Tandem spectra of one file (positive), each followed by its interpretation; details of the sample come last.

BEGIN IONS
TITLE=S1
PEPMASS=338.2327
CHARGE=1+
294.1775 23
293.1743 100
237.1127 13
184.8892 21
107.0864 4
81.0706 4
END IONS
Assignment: Precursor loses C2H7N to 293.1743. Ion formula probably C19H32NO4+. Another ion of the same compound would help confirm this. Retention 318 s.

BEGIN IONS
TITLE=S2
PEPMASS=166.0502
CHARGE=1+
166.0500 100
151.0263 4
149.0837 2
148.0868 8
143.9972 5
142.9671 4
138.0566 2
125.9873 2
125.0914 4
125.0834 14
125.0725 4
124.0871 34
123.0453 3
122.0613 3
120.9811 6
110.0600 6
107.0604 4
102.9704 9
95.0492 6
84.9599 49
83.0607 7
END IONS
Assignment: The ion is C8H8NO3+. A better scan would help confirm this. Retention 315 s.

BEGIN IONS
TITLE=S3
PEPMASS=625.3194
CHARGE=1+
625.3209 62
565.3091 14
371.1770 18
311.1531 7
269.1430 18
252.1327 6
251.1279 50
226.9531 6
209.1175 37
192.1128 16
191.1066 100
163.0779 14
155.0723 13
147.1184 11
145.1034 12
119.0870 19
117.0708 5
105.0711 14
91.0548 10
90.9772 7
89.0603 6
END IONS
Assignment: Formula: undetermined. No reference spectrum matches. Retention 324 s.

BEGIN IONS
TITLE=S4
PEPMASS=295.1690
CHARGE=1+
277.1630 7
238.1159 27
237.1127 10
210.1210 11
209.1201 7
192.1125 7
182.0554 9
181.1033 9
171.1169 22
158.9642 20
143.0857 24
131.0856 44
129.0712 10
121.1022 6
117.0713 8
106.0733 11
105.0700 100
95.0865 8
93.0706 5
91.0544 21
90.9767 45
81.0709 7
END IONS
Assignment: Formula: undetermined. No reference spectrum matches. Retention 316 s.

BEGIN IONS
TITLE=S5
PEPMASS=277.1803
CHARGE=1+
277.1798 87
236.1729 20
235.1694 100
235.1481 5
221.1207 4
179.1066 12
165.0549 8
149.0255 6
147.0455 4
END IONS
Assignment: Precursor loses C2H2O to 235.1694. The ion is C17H25O3+. A better scan would help confirm this. Retention 317 s.
Chance of each structure for C17H24O3 [M+H]+: (3,6-ditert-butyl-2-formylphenyl) acetate, CC(=O)Oc1c(C(C)(C)C)ccc(C(C)(C)C)c1C=O, p=0.08; (2,6-ditert-butyl-4-formylphenyl) acetate, CC(=O)Oc1c(C(C)(C)C)cc(C=O)cc1C(C)(C)C, p=0.03; CC(=O)OC=C1C=C(C(C)(C)C)C(=O)C(C(C)(C)C)=C1, p=0.03; not listed, p=0.86

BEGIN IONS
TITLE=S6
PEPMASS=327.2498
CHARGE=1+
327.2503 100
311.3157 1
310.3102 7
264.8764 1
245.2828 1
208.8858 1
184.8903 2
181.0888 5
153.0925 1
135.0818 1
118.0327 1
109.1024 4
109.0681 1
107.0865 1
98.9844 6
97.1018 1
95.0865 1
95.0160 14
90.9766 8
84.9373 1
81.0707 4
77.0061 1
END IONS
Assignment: The ion is C17H36NaO4+. Another ion of the same compound would help confirm this. Retention 323 s.

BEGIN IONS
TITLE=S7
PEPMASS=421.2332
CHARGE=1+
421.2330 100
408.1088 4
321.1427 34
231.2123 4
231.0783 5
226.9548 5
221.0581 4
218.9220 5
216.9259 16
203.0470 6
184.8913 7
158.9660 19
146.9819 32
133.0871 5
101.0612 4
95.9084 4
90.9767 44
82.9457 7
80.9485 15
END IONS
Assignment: The ion is C18H39NaO7P+. Retention 317 s.

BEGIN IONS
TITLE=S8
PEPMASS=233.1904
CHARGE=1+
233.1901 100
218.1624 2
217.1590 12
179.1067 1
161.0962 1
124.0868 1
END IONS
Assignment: Ion C16H25O+, likely [M+H]+ of C16H24O; structure open. Retention 317 s.
Chance of each structure for C16H24O [M+H]+: 1-(3,5-ditert-butylphenyl)ethanone, CC(=O)c1cc(C(C)(C)C)cc(C(C)(C)C)c1, p=0.11; p-Octylacetophenone, CCCCCCCCc1ccc(C(C)=O)cc1, p=0.04; not listed, p=0.85

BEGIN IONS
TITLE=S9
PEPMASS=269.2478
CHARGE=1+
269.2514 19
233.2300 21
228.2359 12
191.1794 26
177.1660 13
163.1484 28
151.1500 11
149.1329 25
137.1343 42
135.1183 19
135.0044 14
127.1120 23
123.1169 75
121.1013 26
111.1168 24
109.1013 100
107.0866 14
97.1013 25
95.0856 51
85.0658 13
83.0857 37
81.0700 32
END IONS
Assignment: Fragments: 123.1169 C9H15+, 109.1013 C8H13+, 95.0856 C7H11+, 83.0857 C6H11+. Ion C17H33O2+, likely [M+H]+ of C17H32O2; structure open. Retention 319 s.

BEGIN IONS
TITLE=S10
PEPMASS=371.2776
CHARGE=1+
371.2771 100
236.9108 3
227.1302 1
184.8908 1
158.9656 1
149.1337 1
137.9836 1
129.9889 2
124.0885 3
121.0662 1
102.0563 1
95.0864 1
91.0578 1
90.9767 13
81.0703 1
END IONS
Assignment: Ion formula probably C19H40NaO5+. Another ion of the same compound would help confirm this. Retention 322 s.

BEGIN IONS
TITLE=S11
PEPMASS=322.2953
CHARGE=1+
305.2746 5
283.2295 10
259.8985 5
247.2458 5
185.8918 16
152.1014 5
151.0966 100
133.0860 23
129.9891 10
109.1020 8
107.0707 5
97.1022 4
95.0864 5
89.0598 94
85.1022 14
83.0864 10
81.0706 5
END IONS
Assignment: Tentatively 2-[2-(2-undecoxyethoxy)ethoxy]ethanol, CCCCCCCCCCCOCCOCCOCCO or a related isomer (C17H36O4, [M+NH4]+). Class: Organooxygen compounds. Retention 323 s.
Chance of each structure for C17H36O4 [M+NH4]+: 2-[2-(2-undecoxyethoxy)ethoxy]ethanol, CCCCCCCCCCCOCCOCCOCCO, p=0.65; 2-[2-[2-(9-methyldecoxy)ethoxy]ethoxy]ethanol, CC(C)CCCCCCCCOCCOCCOCCO, p=0.07; not listed, p=0.28

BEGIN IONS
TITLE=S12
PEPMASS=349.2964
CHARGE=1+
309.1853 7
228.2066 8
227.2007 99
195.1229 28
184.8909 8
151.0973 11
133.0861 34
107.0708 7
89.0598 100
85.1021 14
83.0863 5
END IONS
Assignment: Tentatively 2-[2-[2-(2-undecoxyethoxy)ethoxy]ethoxy]ethanol, CCCCCCCCCCCOCCOCCOCCOCCO or a related isomer (C19H40O5, [M+H]+). Retention 322 s.
Chance of each structure for C19H40O5 [M+H]+: 2-[2-[2-(2-undecoxyethoxy)ethoxy]ethoxy]ethanol, CCCCCCCCCCCOCCOCCOCCOCCO, p=0.56; not listed, p=0.44

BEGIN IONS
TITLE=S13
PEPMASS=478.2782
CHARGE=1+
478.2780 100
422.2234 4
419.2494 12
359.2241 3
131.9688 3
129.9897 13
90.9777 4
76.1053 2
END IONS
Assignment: Ion formula probably C24H41NNaO7+. Another ion of the same compound would help confirm this. Retention 320 s.

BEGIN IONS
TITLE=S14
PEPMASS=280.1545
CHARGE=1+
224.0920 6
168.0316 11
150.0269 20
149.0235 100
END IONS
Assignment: Assigned ions: 224.0920 C11H14NO4+, 149.0235 C8H5O3+. Ion formula probably C15H22NO4+. Retention 319 s.

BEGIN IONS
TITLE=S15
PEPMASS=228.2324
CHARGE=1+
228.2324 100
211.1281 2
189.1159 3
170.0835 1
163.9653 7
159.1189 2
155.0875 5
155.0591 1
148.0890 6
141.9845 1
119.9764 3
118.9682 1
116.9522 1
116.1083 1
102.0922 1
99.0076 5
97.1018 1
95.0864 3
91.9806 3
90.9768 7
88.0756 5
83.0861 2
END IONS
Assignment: Ion C14H30NO+, likely [M+H]+ of C14H29NO; structure open. Retention 324 s.

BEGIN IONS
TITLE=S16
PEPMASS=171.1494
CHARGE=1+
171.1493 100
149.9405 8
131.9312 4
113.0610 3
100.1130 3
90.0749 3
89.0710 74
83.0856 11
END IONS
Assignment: Ion C9H19N2O+, likely [M+H]+ of C9H18N2O; structure open. A better scan would help confirm this. Retention 319 s.
Chance of each structure for C9H18N2O [M+H]+: 1-Cyclohexyl-3-ethylurea, CCNC(=O)NC1CCCCC1, p=0.11; not listed, p=0.89

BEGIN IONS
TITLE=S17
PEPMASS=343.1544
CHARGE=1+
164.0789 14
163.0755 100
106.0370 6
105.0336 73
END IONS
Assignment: [M+H]+ of C20H22O5; best candidate, uncertain: Di(propylene glycol) dibenzoate, CC(COCC(C)OC(=O)c1ccccc1)OC(=O)c1ccccc1. Class: Benzene and substituted derivatives. Retention 318 s.
Chance of each structure for C20H22O5 [M+H]+: Di(propylene glycol) dibenzoate, CC(COCC(C)OC(=O)c1ccccc1)OC(=O)c1ccccc1, p=0.61; 2-(2-benzoyloxypropoxy)propyl benzoate, CC(COC(=O)c1ccccc1)OCC(C)OC(=O)c1ccccc1, p=0.11; 3-(3-benzoyloxypropoxy)propyl benzoate, O=C(OCCCOCCCOC(=O)c1ccccc1)c1ccccc1, p=0.10; 2-(1-benzoyloxypropan-2-yloxy)propyl benzoate, CC(COC(=O)c1ccccc1)OC(C)COC(=O)c1ccccc1, p=0.09; not listed, p=0.09

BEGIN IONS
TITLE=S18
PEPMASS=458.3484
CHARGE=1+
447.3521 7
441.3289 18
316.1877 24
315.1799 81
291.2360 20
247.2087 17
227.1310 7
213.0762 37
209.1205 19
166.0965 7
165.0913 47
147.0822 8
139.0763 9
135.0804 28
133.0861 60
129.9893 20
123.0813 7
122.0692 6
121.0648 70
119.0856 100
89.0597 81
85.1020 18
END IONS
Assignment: Ion C25H48NO6+, likely [M+NH4]+ of C25H44O6; structure open. Retention 325 s.
Chance of each structure for C25H44O6 [M+NH4]+: CCCCCCCCCc1ccc(OCCOCCOCCOCCOCCO)cc1, p=0.43; CCCCCCC(C)(C)c1ccc(OCCOCCOCCOCCOCCO)cc1, p=0.05; not listed, p=0.52

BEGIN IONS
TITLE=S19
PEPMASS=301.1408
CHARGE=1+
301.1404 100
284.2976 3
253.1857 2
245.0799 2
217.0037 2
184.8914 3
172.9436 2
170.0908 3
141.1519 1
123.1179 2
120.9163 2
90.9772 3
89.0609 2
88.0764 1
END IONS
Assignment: Ion formula probably C16H22NaO4+. Retention 321 s.

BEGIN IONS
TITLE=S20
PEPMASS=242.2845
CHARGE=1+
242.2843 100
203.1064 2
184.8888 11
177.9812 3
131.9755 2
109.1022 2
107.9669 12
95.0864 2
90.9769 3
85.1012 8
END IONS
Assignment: Ion formula probably C16H36N+. Retention 316 s.

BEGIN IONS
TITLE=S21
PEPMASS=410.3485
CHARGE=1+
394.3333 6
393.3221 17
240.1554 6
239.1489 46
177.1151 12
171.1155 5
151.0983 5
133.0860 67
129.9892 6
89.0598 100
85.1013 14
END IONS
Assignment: Precursor loses NH3 to 393.3221. Tentatively 2-[2-[2-[2-(2-undecoxyethoxy)ethoxy]ethoxy]ethoxy]ethanol, CCCCCCCCCCCOCCOCCOCCOCCOCCO or a related isomer (C21H44O6, [M+NH4]+). Class: Organooxygen compounds. Retention 321 s.
Chance of each structure for C21H44O6 [M+NH4]+: 2-[2-[2-[2-(2-undecoxyethoxy)ethoxy]ethoxy]ethoxy]ethanol, CCCCCCCCCCCOCCOCCOCCOCCOCCO, p=0.65; CC(C)CCCCCCCCOCCOCCOCCOCCOCCO, p=0.05; not listed, p=0.30

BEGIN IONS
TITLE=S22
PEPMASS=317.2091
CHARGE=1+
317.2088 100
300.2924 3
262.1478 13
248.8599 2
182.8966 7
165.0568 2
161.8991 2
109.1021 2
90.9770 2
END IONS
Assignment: Ion formula probably C18H30NaO3+. A better scan would help confirm this. Retention 316 s.

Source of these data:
Species: Zea mays with Bacillus subtilis
Acquired on: Q-Exactive
Preparation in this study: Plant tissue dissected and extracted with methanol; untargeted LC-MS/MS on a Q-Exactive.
Extract: methanol
Treatment: Bacillus subtilis inoculation
Material: corn plant tissue
Study: Corn-Bacillus Interaction V
Repository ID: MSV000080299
